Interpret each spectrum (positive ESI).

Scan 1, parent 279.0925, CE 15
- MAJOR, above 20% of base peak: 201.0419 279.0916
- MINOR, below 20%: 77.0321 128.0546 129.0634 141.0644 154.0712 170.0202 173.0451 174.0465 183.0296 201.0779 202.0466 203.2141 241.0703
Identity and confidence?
Ion formula C18H16OP+; adduct and structure open. This scan alone may not settle the call. Much of the strong signal is not assigned to this ion. It comes off at 796 s.

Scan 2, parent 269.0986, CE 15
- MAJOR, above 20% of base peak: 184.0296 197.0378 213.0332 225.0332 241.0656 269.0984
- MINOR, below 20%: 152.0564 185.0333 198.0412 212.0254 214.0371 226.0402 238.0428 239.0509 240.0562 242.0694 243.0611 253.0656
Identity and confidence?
Best ion formula, uncertain: C17H17OS+. This scan alone may not settle the call. Much of the strong signal is not assigned to this ion. It comes off at 796 s.

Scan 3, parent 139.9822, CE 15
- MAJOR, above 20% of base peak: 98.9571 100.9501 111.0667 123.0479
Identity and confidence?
Reads as inorganic or metal-containing ion. This scan alone may not settle the call. It comes off at 796 s.

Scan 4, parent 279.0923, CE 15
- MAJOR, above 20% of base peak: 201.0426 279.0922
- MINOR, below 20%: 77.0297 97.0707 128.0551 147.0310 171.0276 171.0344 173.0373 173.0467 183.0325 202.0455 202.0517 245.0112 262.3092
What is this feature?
Likely Triphenylphosphine oxide, O=P(c1ccccc1)(c1ccccc1)c1ccccc1 (C18H15OP, [M+H]+). Much of the strong signal is not assigned to this ion. It comes off at 796 s.

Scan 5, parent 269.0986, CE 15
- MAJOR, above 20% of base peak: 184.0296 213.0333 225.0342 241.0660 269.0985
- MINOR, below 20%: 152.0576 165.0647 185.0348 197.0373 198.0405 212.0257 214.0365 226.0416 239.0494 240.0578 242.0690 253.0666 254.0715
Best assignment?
2,4-Diethyl-thioxanthen-9-one, CCc1cc(CC)c2sc3ccccc3c(=O)c2c1; C17H16OS, [M+H]+. No standard was run. Class: Benzothiophenes. This scan alone may not settle the call. It comes off at 797 s.
Candidates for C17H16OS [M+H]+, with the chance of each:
2,4-Diethyl-thioxanthen-9-one, CCc1cc(CC)c2sc3ccccc3c(=O)c2c1 (0.93)
none of these (0.07)
Annotated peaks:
225.0342 C14H9OS+ loss of C3H8
239.0494 C15H11OS+ loss of C2H6
241.0660 C15H13OS+ loss of C2H4
253.0666 C16H13OS+ loss of CH4
269.0985 precursor

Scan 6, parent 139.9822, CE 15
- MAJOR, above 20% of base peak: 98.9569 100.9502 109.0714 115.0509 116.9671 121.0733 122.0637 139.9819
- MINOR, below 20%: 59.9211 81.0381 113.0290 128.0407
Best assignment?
Reads as inorganic or metal-containing ion. This scan alone may not settle the call. It comes off at 797 s.

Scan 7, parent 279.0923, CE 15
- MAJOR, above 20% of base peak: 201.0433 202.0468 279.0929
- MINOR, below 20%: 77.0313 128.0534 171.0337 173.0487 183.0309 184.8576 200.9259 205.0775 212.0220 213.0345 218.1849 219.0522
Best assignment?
Likely Triphenylphosphine oxide, O=P(c1ccccc1)(c1ccccc1)c1ccccc1 (C18H15OP, [M+H]+). Class: Benzene and substituted derivatives. It comes off at 797 s.
Candidates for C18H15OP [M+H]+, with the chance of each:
Triphenylphosphine oxide, O=P(c1ccccc1)(c1ccccc1)c1ccccc1 (0.71)
none of these (0.29)
Annotated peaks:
201.0433 C12H10OP+ from *P(=O)(c1ccccc1)c1ccccc1
279.0929 precursor

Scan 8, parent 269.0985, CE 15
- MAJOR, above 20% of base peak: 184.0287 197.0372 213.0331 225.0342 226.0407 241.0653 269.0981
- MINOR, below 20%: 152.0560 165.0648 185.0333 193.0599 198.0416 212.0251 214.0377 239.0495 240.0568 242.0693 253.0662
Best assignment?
Ion formula C17H17OS+; adduct and structure open. This scan alone may not settle the call. It comes off at 798 s.

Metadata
Instrument: Waters SYNAPT G2-S
